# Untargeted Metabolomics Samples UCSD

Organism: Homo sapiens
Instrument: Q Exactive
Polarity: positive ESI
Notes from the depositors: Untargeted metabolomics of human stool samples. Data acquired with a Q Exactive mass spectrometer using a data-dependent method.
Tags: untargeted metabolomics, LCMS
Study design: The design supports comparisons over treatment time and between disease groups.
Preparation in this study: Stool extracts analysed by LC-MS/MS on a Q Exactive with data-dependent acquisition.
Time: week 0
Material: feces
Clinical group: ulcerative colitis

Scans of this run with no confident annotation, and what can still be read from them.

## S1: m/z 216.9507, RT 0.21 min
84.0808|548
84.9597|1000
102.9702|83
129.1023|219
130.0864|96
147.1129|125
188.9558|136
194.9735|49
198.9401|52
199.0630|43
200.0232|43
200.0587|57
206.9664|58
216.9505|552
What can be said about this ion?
Likely inorganic or metal-containing ion. This scan alone may not settle the call.

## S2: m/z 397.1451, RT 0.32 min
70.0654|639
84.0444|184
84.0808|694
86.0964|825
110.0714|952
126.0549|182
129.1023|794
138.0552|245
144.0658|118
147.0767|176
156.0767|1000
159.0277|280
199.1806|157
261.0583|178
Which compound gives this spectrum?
Fragments with one fitting formula: 156.0767 C6H10N3O2+, 147.0767 C5H11N2O3+, 144.0658 C6H10NO3+, 138.0552 C7H8NO2+, 129.1023 C6H13N2O+, 126.0549 C6H8NO2+, 110.0714 C5H8N3+, 86.0964 C5H12N+, 84.0808 C5H10N+, 84.0444 C4H6NO+, 70.0654 C4H8N+. Possible markers: 110.0714 (histidine immonium), 86.0964 (leucine or isoleucine immonium), 84.0808 (lysine or pipecolate immonium).

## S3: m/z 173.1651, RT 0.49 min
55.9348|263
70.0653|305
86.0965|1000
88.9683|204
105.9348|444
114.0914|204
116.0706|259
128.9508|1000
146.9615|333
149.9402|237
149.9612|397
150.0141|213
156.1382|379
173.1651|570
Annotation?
C9H21N2O+; most likely C9H20N2O as [M+H]+. No structure assigned. Some main peaks are unassigned, so the spectrum may be mixed.
